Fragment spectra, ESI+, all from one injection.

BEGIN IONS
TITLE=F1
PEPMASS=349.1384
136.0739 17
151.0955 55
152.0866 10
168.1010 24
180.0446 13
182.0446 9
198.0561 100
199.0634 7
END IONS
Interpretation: Tentative composition C20H22NaO4+. Another ion of the same compound would help confirm this. Much of the strong signal is not assigned to this ion. Retention 166 s.

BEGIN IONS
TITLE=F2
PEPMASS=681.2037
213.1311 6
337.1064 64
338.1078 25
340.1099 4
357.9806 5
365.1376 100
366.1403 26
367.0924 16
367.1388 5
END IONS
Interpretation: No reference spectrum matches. Formula candidates: C31H37O17+ (score 0.49, explains 73%). Retention 248 s.

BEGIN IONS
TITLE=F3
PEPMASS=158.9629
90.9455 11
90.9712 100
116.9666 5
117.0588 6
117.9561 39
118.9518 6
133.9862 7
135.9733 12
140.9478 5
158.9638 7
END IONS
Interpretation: Reads as inorganic or metal-containing ion. Retention 450 s.

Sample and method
Organism: Homo sapiens
Instrument: maXis
Study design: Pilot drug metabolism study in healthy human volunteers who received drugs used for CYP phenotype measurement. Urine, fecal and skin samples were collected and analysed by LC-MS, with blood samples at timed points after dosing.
Run type: standard
Title: DrugMetabolism
Tags: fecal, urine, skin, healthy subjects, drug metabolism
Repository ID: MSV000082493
